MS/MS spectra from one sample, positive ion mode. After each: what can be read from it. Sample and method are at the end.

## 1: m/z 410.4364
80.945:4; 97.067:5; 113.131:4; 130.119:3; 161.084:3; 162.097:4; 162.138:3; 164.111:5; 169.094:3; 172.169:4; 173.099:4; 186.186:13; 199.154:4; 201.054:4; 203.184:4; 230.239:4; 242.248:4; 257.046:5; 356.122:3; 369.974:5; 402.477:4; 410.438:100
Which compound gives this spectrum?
Ion formula probably C27H56NO+. Retention time: 9.7 min.

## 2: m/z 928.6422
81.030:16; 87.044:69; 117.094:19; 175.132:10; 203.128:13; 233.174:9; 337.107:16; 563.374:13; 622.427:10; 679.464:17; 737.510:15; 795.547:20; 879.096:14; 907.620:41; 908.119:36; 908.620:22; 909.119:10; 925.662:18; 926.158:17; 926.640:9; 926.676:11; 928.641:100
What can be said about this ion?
Fragments with one fitting formula: 87.044 C4H7O2+. No formula scored well. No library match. Retention time: 9.7 min.

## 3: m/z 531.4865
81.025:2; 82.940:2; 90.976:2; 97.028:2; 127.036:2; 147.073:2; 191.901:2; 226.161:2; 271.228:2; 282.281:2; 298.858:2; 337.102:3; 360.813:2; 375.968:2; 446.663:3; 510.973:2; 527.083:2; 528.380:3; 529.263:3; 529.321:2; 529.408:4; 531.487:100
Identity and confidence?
Ion formula probably C32H64N2NaO2+. This ion alone may not settle the call. Retention time: 9.7 min.

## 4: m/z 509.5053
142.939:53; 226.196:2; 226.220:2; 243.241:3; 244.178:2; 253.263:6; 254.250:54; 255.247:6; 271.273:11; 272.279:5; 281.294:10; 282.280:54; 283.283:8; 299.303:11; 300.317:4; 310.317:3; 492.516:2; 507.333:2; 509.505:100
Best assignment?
Tentatively N-[2-(tetradecanoylamino)ethyl]hexadecanamide, CCCCCCCCCCCCCCCC(=O)NCCNC(=O)CCCCCCCCCCCCC or a related isomer (C32H64N2O2, [M+H]+). Retention time: 9.7 min.
Possible structures for C32H64N2O2 [M+H]+ (probability): N-[2-(tetradecanoylamino)ethyl]hexadecanamide, CCCCCCCCCCCCCCCC(=O)NCCNC(=O)CCCCCCCCCCCCC 62%; something else 38%
Assigned peaks: 253.263 C16H33N2+; 254.250 C16H32NO+; 271.273 C16H35N2O+; 281.294 C18H37N2+; 282.280 C18H36NO+; 509.505 precursor

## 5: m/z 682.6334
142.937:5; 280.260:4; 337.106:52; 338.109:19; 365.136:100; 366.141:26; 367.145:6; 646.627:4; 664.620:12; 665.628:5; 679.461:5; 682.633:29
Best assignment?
Composition C42H84NO5+; not identified further. Retention time: 9.8 min.

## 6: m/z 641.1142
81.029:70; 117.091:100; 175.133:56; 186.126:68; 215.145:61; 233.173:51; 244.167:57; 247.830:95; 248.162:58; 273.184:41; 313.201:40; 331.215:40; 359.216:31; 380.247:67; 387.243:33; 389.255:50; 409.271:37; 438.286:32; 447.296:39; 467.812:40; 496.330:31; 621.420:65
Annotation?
Ion formula probably C30H25O16+. This scan alone may not settle the call. Some main peaks are unassigned, so the spectrum may be mixed. Retention time: 9.8 min.

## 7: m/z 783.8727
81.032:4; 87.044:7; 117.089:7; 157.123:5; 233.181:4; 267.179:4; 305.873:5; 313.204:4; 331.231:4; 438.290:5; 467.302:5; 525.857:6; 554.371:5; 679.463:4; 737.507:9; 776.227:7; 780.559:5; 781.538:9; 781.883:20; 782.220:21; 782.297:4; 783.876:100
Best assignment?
Fragments with one fitting formula: 157.123 C9H17O2+, 87.044 C4H7O2+. No formula scored well. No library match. Retention time: 9.8 min.

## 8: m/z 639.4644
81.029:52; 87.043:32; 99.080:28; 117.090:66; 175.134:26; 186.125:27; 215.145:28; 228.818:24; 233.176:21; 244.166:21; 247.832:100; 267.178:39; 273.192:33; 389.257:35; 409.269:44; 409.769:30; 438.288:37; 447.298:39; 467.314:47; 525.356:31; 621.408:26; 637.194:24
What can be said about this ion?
Fragments with one fitting formula: 87.043 C4H7O2+. No formula scored well. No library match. Retention time: 9.8 min.

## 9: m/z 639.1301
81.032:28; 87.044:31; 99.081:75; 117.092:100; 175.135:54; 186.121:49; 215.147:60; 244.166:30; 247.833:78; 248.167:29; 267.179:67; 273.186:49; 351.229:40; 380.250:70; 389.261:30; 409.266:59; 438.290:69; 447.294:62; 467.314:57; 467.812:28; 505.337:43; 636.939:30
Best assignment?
Fragments with one fitting formula: 117.092 C6H13O2+, 99.081 C6H11O+, 87.044 C4H7O2+. No formula scored well. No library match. Retention time: 9.8 min.

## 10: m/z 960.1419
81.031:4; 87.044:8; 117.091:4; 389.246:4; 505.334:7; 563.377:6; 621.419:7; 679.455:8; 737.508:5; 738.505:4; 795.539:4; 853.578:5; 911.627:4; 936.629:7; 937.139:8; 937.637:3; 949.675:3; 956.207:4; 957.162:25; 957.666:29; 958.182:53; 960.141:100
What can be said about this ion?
Fragments with one fitting formula: 87.044 C4H7O2+. No formula scored well. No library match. Retention time: 9.9 min.

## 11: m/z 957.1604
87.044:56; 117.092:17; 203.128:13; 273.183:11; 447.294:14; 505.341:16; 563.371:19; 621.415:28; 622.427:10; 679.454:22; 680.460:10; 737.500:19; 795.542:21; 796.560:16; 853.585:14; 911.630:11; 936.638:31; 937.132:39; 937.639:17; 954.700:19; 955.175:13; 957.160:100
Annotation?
Fragments with one fitting formula: 87.044 C4H7O2+. No formula scored well. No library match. Retention time: 9.9 min.

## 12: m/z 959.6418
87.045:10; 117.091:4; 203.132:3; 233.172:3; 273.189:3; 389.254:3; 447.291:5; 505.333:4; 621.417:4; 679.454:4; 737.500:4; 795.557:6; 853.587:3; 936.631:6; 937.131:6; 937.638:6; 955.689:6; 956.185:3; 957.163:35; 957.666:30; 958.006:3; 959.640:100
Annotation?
Fragments with one fitting formula: 87.045 C4H7O2+. No formula scored well. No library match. Retention time: 9.9 min.

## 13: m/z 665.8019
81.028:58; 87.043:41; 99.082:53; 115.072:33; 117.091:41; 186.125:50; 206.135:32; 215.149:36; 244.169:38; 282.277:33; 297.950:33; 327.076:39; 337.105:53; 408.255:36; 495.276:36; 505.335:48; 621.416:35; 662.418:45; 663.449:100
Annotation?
Reads as inorganic or metal-containing ion. This scan alone may not settle the call. Retention time: 9.9 min.

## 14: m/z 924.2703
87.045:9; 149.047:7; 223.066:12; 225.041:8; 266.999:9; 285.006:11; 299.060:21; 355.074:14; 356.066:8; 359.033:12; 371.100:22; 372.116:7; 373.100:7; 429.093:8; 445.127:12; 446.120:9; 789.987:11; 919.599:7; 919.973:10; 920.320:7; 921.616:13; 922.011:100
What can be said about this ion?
Reads as siloxane background ion. This scan alone may not settle the call. Retention time: 9.9 min.

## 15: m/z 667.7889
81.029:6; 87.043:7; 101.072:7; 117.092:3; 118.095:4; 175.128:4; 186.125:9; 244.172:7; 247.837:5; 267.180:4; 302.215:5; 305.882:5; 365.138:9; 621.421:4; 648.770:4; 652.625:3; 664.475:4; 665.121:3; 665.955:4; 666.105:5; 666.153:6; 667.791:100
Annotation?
Reads as inorganic or metal-containing ion. This scan alone may not settle the call. Retention time: 9.9 min.

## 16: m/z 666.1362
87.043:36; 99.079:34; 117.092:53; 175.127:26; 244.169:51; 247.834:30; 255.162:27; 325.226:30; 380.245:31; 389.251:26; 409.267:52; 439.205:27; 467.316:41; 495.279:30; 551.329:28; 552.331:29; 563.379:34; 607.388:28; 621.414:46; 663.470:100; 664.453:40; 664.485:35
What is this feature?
Ion formula probably C21H30N7O14P2+. This scan alone may not settle the call. Some main peaks are unassigned, so the spectrum may be mixed. Retention time: 9.9 min.

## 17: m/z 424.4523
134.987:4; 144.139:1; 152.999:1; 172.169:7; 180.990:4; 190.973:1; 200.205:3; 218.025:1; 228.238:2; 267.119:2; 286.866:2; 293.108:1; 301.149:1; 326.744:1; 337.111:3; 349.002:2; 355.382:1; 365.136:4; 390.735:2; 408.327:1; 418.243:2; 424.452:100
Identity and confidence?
Ion formula probably C28H58NO+. Retention time: 10.0 min.

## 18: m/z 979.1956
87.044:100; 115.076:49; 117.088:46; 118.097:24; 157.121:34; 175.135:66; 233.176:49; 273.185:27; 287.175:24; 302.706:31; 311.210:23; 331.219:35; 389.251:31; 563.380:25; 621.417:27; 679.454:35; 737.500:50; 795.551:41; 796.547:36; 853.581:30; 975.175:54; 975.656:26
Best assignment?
Fragments with one fitting formula: 118.097 C4H12N3O+, 87.044 C4H7O2+. No formula scored well. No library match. Retention time: 10.0 min.

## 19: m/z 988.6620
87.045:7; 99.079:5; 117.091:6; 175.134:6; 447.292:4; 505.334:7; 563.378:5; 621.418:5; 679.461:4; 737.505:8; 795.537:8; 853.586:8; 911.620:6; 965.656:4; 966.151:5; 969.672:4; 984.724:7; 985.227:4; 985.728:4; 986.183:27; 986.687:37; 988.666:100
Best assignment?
Fragments with one fitting formula: 87.045 C4H7O2+. No formula scored well. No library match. Retention time: 10.1 min.

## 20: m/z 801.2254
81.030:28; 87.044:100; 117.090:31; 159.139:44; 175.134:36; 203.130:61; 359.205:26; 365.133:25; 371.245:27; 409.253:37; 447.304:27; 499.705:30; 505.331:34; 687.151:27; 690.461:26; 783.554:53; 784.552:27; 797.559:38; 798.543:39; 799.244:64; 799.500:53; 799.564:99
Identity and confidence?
Fragments with one fitting formula: 159.139 C9H19O2+, 87.044 C4H7O2+. No formula scored well. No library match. Retention time: 10.2 min.

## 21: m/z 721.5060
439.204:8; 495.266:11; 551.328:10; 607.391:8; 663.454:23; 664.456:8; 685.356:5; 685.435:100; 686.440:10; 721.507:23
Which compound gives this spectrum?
Ion formula probably C44H70N2O4P+. This ion alone may not settle the call. Some main peaks are unassigned, so the spectrum may be mixed. Retention time: 10.3 min.

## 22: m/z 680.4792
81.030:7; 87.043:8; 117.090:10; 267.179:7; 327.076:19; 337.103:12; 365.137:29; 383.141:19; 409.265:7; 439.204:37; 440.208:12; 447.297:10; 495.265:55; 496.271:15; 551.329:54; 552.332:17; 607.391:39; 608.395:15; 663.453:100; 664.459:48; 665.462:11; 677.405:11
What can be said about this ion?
Likely Tris(2,4-di-tert-butylphenyl)phosphate, CC(C)(C)c1ccc(OP(=O)(Oc2ccc(C(C)(C)C)cc2C(C)(C)C)Oc2ccc(C(C)(C)C)cc2C(C)(C)C)c(C(C)(C)C)c1 (C42H63O4P, [M+NH4]+). Likely class: Organic phosphoric acids and derivatives. Retention time: 10.3 min.
Possible structures for C42H63O4P [M+NH4]+ (probability): Tris(2,4-di-tert-butylphenyl)phosphate, CC(C)(C)c1ccc(OP(=O)(Oc2ccc(C(C)(C)C)cc2C(C)(C)C)Oc2ccc(C(C)(C)C)cc2C(C)(C)C)c(C(C)(C)C)c1 76%; something else 24%
Assigned peaks: 383.141 C22H24O4P+; 439.204 C26H32O4P+; 495.265 C30H40O4P+; 551.329 C34H48O4P+; 607.391 C38H56O4P+; 663.453 C42H64O4P+

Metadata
Organism: Homo sapiens
MS platform: maXis
Material: feces
Data set: Danone fermentation study
